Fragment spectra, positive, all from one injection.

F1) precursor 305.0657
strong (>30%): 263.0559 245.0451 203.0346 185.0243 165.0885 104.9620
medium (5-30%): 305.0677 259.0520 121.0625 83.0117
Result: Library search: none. Formula: undetermined. Mass differences fit C2H2O to 263.0559, C2H4O2 to 245.0451. It comes off at 122 s.

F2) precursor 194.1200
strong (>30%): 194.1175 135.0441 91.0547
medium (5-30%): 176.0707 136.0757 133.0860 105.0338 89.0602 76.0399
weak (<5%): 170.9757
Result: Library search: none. Formula: undetermined. Small ions: 91.0547 C7H7+, 89.0602 C4H9O2+, 76.0399 C2H6NO2+. Commonly read as 91.0547 (benzyl or tropylium), 89.0602 (polyethylene glycol unit), though other structures fit. It comes off at 114 s.

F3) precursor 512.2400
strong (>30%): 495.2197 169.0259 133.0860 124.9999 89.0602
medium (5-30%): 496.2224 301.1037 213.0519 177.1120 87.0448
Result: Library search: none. Formula: undetermined. Small ions: 89.0602 C4H9O2+, 87.0448 C4H7O2+. Commonly read as 89.0602 (polyethylene glycol unit), though other structures fit. It comes off at 109 s.

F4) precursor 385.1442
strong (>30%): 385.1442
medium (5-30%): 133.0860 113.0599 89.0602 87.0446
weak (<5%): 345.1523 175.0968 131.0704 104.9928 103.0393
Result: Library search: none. Tentative formulas, best first: C13H25N2O11+ (87% of fragment height). Small ions: 103.0393 C4H7O3+, 89.0602 C4H9O2+, 87.0446 C4H7O2+. Commonly read as 89.0602 (polyethylene glycol unit), though other structures fit. It comes off at 112 s.

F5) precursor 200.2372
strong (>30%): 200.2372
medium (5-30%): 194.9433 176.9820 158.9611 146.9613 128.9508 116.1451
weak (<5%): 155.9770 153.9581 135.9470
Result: Reads as inorganic or metal-containing ion. Confidence 0.80. It comes off at 117 s.

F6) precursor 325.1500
strong (>30%): 267.0271 133.0860 104.9926 103.0393 [C4H7O3+] 89.0602 [C4H9O2+] 87.0445 [C4H7O2+]
medium (5-30%): 207.0061 131.0704 [C6H11O3+] 131.0356 81.0705 [C6H9+]
Result: Ion C13H25O9+, likely [M+H]+ of C13H24O9; structure open. Confidence 0.79. It comes off at 123 s.

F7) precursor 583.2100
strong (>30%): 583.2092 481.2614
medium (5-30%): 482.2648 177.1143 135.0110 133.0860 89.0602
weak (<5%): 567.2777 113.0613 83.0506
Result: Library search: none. Formula: undetermined. Small ions: 89.0602 C4H9O2+, 83.0506 C5H7O+. Commonly read as 89.0602 (polyethylene glycol unit), though other structures fit. It comes off at 115 s.

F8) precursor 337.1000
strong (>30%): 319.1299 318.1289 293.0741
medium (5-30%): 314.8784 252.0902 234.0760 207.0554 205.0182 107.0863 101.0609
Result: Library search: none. Formula: undetermined. Small ions: 107.0863 C8H11+, 101.0609 C5H9O2+. It comes off at 87 s.

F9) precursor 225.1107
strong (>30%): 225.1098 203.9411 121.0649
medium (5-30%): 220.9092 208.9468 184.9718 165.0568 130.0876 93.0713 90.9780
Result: Best ion formula, uncertain: C10H18NaO4+. A better scan would help confirm this. It comes off at 89 s.

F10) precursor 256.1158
strong (>30%): 256.1152 [C10H19NNaO5+ precursor] 196.0943 [C8H15NNaO3+] 140.0681 [C5H11NNaO2+]
medium (5-30%): 197.0985 122.0577 [C5H9NNaO+]
weak (<5%): 234.9513 181.0833 [C8H14NaO3+] 154.0838 141.0718 89.0602
Result: Best ion formula, uncertain: C10H19NNaO5+. Confidence 0.65. It comes off at 94 s.

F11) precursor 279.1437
strong (>30%): 149.0233 [C8H5O3+] 103.0393 [C4H7O3+] 89.0602 [C4H9O2+] 87.0445 [C4H7O2+]
medium (5-30%): 256.9116 237.0104 200.9213 133.0876 131.0703 [C6H11O3+] 81.0704 [C6H9+]
Result: Ion C12H23O7+, likely [M+H]+ of C12H22O7; structure open. Confidence 0.80. It comes off at 95 s.
Structure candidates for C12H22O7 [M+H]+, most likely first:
1,4,7,10,13,16-hexaoxacyclooctadecan-2-one, O=C1COCCOCCOCCOCCOCCO1, p=28%
not listed, p=72%

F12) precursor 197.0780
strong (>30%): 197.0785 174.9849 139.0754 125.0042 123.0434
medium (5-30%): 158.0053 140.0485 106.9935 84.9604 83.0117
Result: Ion C8H14NaO4+, likely [M+Na]+ of C8H14O4; structure open. It comes off at 94 s.

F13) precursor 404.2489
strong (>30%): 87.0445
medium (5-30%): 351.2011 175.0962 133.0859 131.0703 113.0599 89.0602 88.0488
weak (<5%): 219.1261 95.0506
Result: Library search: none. Formula: undetermined. Small ions: 89.0602 C4H9O2+, 87.0445 C4H7O2+. Commonly read as 89.0602 (polyethylene glycol unit), though other structures fit. It comes off at 108 s.

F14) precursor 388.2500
strong (>30%): 133.0859 89.0602 [C4H9O2+]
medium (5-30%): 372.2305 371.2271 [C16H35O9+] 177.1120 134.0892 87.0445 [C4H7O2+]
weak (<5%): 131.0703 103.0393 90.0634
Result: Likely Octaethylene glycol, OCCOCCOCCOCCOCCOCCOCCOCCO (C16H34O9, [M+NH4]+). Class: Organooxygen compounds. Confidence 0.90. It comes off at 113 s.
Structure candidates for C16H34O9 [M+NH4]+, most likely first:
Octaethylene glycol, OCCOCCOCCOCCOCCOCCOCCOCCO, p=90%
not listed, p=10%

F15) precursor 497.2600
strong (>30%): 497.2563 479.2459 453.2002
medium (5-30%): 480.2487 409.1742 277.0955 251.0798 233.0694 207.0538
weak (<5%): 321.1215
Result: Best ion formula, uncertain: C20H42NaO12+. This ion alone may not settle the call. It comes off at 128 s.

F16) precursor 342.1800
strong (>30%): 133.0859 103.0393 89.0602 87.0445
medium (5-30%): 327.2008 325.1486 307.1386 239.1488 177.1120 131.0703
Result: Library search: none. Formula: undetermined. Small ions: 103.0393 C4H7O3+, 89.0602 C4H9O2+, 87.0445 C4H7O2+. Commonly read as 89.0602 (polyethylene glycol unit), though other structures fit. It comes off at 117 s.

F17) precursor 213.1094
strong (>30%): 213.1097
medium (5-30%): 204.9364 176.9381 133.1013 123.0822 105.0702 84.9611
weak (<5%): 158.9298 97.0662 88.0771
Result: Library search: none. Formula: undetermined. It comes off at 92 s.

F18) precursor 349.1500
strong (>30%): 349.1502 [C13H26NaO9+ precursor] 317.1203 [C12H22NaO8+]
medium (5-30%): 318.1237
weak (<5%): 319.1260 291.0800 277.0956 275.1138 273.0940 261.1309 259.1152
Result: Ion C13H26NaO9+, likely [M+Na]+ of C13H26O9; structure open. Confidence 0.78. It comes off at 99 s.

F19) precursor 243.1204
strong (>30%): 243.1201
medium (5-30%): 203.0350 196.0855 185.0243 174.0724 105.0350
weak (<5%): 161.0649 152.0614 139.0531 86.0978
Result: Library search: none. Formula: undetermined. It comes off at 99 s.

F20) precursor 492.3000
strong (>30%): 89.0602 [C4H9O2+] 87.0446 [C4H7O2+]
medium (5-30%): 175.0963 [C8H15O4+] 133.0860 131.0703 [C6H11O3+] 113.0599 [C6H9O2+] 88.0480
weak (<5%): 177.1120 157.0881 95.0496
Result: [M+NH4]+ of C20H42O12; a weak lead is OCCOCCOCCOCCOCCOOCCOCCOCCOCCOCCO or something close to it. Class: Organooxygen compounds. Confidence 0.52. It comes off at 124 s.
Structure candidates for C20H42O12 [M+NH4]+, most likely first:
OCCOCCOCCOCCOCCOOCCOCCOCCOCCOCCO, p=20%
not listed, p=80%

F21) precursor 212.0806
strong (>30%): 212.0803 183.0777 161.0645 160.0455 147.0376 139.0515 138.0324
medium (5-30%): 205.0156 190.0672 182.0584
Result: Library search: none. Formula: undetermined. It comes off at 118 s.

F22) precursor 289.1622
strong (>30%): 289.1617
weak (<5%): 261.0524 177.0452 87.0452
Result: The ion is C12H26NaO6+. This ion alone may not settle the call. It comes off at 120 s.

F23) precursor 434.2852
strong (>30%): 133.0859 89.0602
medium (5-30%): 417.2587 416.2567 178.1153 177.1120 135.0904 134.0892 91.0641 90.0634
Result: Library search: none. Formula: undetermined. Mass differences fit NH3 to 417.2587. Small ions: 89.0602 C4H9O2+. Commonly read as 89.0602 (polyethylene glycol unit), though other structures fit. It comes off at 126 s.

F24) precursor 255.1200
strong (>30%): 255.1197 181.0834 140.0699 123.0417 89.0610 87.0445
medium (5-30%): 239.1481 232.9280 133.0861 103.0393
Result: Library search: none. Formula: undetermined. Small ions: 103.0393 C4H7O3+, 89.0610 C4H9O2+, 87.0445 C4H7O2+. Commonly read as 89.0610 (polyethylene glycol unit), though other structures fit. It comes off at 98 s.

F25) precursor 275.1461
strong (>30%): 275.1460 [C11H24NaO6+ precursor]
medium (5-30%): 245.0994 [C9H18NaO6+]
weak (<5%): 249.1004 245.0769 234.9765 191.0616 87.0454 [C4H7O2+] 81.0703 [C6H9+] 80.0633 79.0555 [C6H7+]
Result: Likely 2,5,8,11,14-Pentaoxahexadecan-16-ol, COCCOCCOCCOCCOCCO (C11H24O6, [M+Na]+). This ion alone may not settle the call. Confidence 0.75. It comes off at 103 s.

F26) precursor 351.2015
strong (>30%): 87.0446 [C4H7O2+]
medium (5-30%): 305.1273 273.1670 133.0862 131.0705 [C6H11O3+] 113.0600 [C6H9O2+] 89.0602 [C4H9O2+]
weak (<5%): 271.1409 [C10H23O8+] 105.0702 [C8H9+] 103.0403 [C4H7O3+]
Result: Ion C16H31O8+, likely [M+H]+ of C16H30O8; structure open. Confidence 0.81. It comes off at 123 s.

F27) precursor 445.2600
strong (>30%): 133.0859 103.0393 [C4H7O3+] 89.0602 [C4H9O2+] 87.0446 [C4H7O2+]
medium (5-30%): 411.2223 [C18H35O10+] 243.1045 177.1120 147.0652 [C6H11O4+] 131.0703 [C6H11O3+] 129.0546 [C6H9O3+]
Result: Best ion formula, uncertain: C19H41O11+. Confidence 0.54. It comes off at 121 s.

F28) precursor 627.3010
strong (>30%): 169.0259 [C4H10O5P+] 133.0860 124.9999 [C2H6O4P+] 89.0602 [C4H9O2+]
medium (5-30%): 627.3007 [C24H52O16P+ precursor] 507.2780 257.0780 [C8H18O7P+] 213.0521 [C6H14O6P+] 177.1120 87.0445 [C4H7O2+]
Result: Ion C24H52O16P+, likely [M+H]+ of C24H51O16P; structure open. Class: Organic phosphoric acids and derivatives. Confidence 0.88. It comes off at 128 s.
Structure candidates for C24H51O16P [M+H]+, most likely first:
O=P(O)(OCCOCCOCCOCCOCCOCCO)OCCOCCOCCOCCOCCOCCO (in silico), p=7%
O=P(O)(O)OCCOCCOCCOCCOCCOCCOCCOCCOCCOCCOCCOCCO (in silico), p=7%
not listed, p=86%

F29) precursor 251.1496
strong (>30%): 228.9138 218.9288 200.9183 133.0875 131.0703 [C6H11O3+] 110.0615 104.1074 103.0393 [C4H7O3+] 89.0602 [C4H9O2+] 87.0454 [C4H7O2+]
Result: Ion C11H23O6+, likely [M+H]+ of C11H22O6; structure open. Confidence 0.82. It comes off at 86 s.

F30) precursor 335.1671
strong (>30%): 335.1669 [C13H28NaO8+ precursor] 303.1411 [C12H24NaO7+]
medium (5-30%): 304.1444
weak (<5%): 317.1202 305.1465 251.0800 233.0695 207.0537 177.0430
Result: Best ion formula, uncertain: C13H28NaO8+. This ion alone may not settle the call. Confidence 0.57. It comes off at 94 s.

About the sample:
Source: Homo sapiens
Instrument: Q Exactive
Preparation in this study: Dry skin swabs extracted and analysed by LC-MS on a Q Exactive; injection and extraction blanks included.
Sample metadata: time: 6 days since placement; clinical group: post rupture; material: skin swab, left hip (dry swab)
Project: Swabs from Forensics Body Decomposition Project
Keywords: Corpse, Swab, Decomposition
